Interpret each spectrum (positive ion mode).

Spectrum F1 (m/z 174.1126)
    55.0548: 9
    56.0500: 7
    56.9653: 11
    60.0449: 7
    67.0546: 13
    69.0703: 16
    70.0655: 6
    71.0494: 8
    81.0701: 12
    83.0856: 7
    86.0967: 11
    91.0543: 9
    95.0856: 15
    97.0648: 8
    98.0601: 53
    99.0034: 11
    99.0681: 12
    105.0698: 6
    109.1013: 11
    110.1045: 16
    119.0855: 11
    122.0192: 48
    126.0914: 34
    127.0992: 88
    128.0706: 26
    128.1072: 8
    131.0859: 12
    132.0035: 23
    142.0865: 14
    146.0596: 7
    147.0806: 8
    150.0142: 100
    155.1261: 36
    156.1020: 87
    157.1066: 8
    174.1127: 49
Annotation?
C8H16NO3+; most likely C8H15NO3 as [M+H]+. No structure assigned. Estimated probability 0.75. Observed at 130 s.
Peak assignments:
- 174.1127 = C8H16NO3+ precursor
- 156.1020 = C8H14NO2+
- 142.0865 = C7H12NO2+
- 128.1072 = C7H14NO+
- 128.0706 = C6H10NO2+
- 126.0914 = C7H12NO+
- 98.0601 = C5H8NO+
- 97.0648 = C6H9O+
- 95.0856 = C7H11+
- 91.0543 = C7H7+
- 86.0967 = C5H12N+
- 83.0856 = C6H11+
- 81.0701 = C6H9+
- 71.0494 = C4H7O+
- 70.0655 = C4H8N+
- 69.0703 = C5H9+
- 67.0546 = C5H7+
- 60.0449 = C2H6NO+
- 56.0500 = C3H6N+
- 55.0548 = C4H7+

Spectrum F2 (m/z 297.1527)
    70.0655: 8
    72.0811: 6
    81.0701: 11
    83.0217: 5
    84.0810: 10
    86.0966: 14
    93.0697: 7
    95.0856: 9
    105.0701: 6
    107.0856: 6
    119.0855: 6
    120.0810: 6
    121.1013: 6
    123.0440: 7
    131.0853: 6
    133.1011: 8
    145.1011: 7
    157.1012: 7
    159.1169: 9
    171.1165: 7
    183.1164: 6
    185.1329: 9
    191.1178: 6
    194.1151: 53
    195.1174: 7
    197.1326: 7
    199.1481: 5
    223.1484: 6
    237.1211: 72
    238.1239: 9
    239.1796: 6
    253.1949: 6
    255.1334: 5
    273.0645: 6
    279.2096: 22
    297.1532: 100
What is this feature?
Low-mass fragments fit 159.1169 C12H15+, 145.1011 C11H13+, 133.1011 C10H13+, 131.0853 C10H11+, 121.1013 C9H13+, 119.0855 C9H11+, 107.0856 C8H11+, 105.0701 C8H9+, 95.0856 C7H11+, 93.0697 C7H9+, 86.0966 C5H12N+, 84.0810 C5H10N+, 81.0701 C6H9+, 72.0811 C4H10N+, 70.0655 C4H8N+. Commonly read as 86.0966 (leucine or isoleucine immonium), though other structures fit. Observed at 129 s.

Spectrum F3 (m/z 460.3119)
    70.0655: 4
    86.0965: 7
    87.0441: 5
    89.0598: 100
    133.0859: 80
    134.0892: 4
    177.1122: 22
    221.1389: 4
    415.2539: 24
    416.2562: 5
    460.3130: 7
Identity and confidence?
Tentatively PEG-10EO, CCOCCOCCOCCOCCOCCOCCOCCOCCOCCO (C20H42O10, [M+NH4]+). Class: Organooxygen compounds. Estimated probability 0.54. Observed at 128 s.
Chance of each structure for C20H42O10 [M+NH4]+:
- 54% PEG-10EO, CCOCCOCCOCCOCCOCCOCCOCCOCCOCCO
- 46% something else
Peak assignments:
- 460.3130 = C20H46NO10+ precursor
- 415.2539 = C18H39O10+
- 221.1389 = C10H21O5+
- 177.1122 = C8H17O4+
- 133.0859 = C6H13O3+
- 89.0598 = C4H9O2+
- 87.0441 = C4H7O2+

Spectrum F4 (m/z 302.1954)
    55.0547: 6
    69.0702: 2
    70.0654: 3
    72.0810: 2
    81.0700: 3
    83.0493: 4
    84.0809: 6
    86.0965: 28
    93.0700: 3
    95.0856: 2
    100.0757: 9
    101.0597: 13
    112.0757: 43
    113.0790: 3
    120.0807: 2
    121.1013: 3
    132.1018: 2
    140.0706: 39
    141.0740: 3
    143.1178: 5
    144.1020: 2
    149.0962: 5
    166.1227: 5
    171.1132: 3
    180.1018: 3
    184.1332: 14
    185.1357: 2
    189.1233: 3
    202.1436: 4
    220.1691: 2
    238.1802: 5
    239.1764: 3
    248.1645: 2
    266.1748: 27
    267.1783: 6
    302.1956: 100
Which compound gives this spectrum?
C15H28NO5+; most likely C15H27NO5 as [M+H]+. No structure assigned. This scan alone may not settle the call. Estimated probability 0.77. Observed at 129 s.
Peak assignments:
- 302.1956 = C15H28NO5+ precursor
- 266.1748 = C15H24NO3+
- 248.1645 = C15H22NO2+
- 238.1802 = C14H24NO2+
- 220.1691 = C14H22NO+
- 202.1436 = C10H20NO3+
- 184.1332 = C10H18NO2+
- 166.1227 = C10H16NO+
- 149.0962 = C10H13O+
- 144.1020 = C7H14NO2+
- 140.0706 = C7H10NO2+
- 132.1018 = C6H14NO2+
- 121.1013 = C9H13+
- 120.0807 = C8H10N+
- 112.0757 = C6H10NO+
- 101.0597 = C5H9O2+
- 100.0757 = C5H10NO+
- 95.0856 = C7H11+
- 93.0700 = C7H9+
- 86.0965 = C5H12N+
- 84.0809 = C5H10N+
- 83.0493 = C5H7O+
- 81.0700 = C6H9+
- 72.0810 = C4H10N+
- 70.0654 = C4H8N+
- 69.0702 = C5H9+
- 55.0547 = C4H7+

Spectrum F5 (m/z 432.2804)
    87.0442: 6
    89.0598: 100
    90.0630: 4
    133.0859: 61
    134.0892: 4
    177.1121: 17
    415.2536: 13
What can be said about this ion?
[M+NH4]+ of C18H38O10, probably Nonaethylene glycol, OCCOCCOCCOCCOCCOCCOCCOCCOCCO. Estimated probability 0.88. Observed at 128 s.
Chance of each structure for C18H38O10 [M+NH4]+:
- 88% Nonaethylene glycol, OCCOCCOCCOCCOCCOCCOCCOCCOCCO
- 12% something else
Peak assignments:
- 415.2536 = C18H39O10+
- 177.1121 = C8H17O4+
- 133.0859 = C6H13O3+
- 89.0598 = C4H9O2+
- 87.0442 = C4H7O2+

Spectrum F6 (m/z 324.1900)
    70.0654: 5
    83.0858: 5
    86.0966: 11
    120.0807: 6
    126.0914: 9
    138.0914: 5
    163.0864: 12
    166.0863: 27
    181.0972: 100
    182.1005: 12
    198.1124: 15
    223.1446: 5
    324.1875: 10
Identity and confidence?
Ion formula probably C14H27N3NaO4+. This scan alone may not settle the call. Estimated probability 0.69. Observed at 130 s.
Peak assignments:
- 324.1875 = C14H27N3NaO4+ precursor
- 223.1446 = C12H19N2O2+
- 198.1124 = C10H16NO3+
- 181.0972 = C9H13N2O2+
- 166.0863 = C9H12NO2+
- 163.0864 = C9H11N2O+
- 138.0914 = C8H12NO+
- 126.0914 = C7H12NO+
- 120.0807 = C8H10N+
- 86.0966 = C5H12N+
- 83.0858 = C6H11+
- 70.0654 = C4H8N+

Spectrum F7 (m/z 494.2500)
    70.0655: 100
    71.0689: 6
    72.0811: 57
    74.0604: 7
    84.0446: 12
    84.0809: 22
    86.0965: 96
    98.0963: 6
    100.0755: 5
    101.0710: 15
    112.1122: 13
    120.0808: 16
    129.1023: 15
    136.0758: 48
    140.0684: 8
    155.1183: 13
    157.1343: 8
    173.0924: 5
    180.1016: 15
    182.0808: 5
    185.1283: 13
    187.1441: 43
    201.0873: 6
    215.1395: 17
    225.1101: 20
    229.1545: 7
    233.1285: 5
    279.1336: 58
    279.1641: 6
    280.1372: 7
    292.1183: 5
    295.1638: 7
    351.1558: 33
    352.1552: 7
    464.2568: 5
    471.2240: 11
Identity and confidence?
Ion formula probably C24H36N3O8+. Another ion of the same compound would help confirm this. Estimated probability 0.70. Observed at 128 s.
Peak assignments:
- 352.1552 = C21H22NO4+
- 351.1558 = C17H23N2O6+
- 295.1638 = C15H23N2O4+
- 292.1183 = C15H18NO5+
- 279.1336 = C14H19N2O4+
- 233.1285 = C13H17N2O2+
- 229.1545 = C11H21N2O3+
- 225.1101 = C10H15N3O3+•
- 215.1395 = C10H19N2O3+
- 201.0873 = C8H13N2O4+
- 187.1441 = C9H19N2O2+
- 185.1283 = C9H17N2O2+
- 182.0808 = C9H12NO3+
- 180.1016 = C10H14NO2+
- 173.0924 = C7H13N2O3+
- 157.1343 = C8H17N2O+
- 155.1183 = C8H15N2O+
- 136.0758 = C8H10NO+
- 129.1023 = C6H13N2O+
- 120.0808 = C8H10N+
- 112.1122 = C7H14N+
- 101.0710 = C4H9N2O+
- 100.0755 = C5H10NO+
- 98.0963 = C6H12N+
- 86.0965 = C5H12N+
- 84.0809 = C5H10N+
- 84.0446 = C4H6NO+
- 74.0604 = C3H8NO+
- 72.0811 = C4H10N+
- 70.0655 = C4H8N+

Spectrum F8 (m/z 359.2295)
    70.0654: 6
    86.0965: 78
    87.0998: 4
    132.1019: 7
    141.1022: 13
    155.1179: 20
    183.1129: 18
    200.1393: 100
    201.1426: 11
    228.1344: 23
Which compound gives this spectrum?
[M+H]+ of C16H30N4O5; a weak lead is Asn-Leu-Ile, CCC(C)C(NC(=O)C(CC(C)C)NC(=O)C(N)CC(N)=O)C(=O)O or something close to it. Class: Polypeptides. Estimated probability 0.52. Observed at 129 s.
Peak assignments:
- 228.1344 = C10H18N3O3+
- 200.1393 = C9H18N3O2+
- 183.1129 = C9H15N2O2+
- 155.1179 = C8H15N2O+
- 141.1022 = C7H13N2O+
- 132.1019 = C6H14NO2+
- 86.0965 = C5H12N+
- 70.0654 = C4H8N+

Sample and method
Source: Rattus norvegicus
Instrument: Q Exactive
Preparation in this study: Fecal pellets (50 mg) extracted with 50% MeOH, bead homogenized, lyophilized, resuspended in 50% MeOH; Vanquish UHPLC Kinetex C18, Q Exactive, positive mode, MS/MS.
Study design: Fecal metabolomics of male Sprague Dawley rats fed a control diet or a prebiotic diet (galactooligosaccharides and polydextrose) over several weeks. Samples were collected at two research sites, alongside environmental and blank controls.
Material: feces
Project: ONR RatStudy
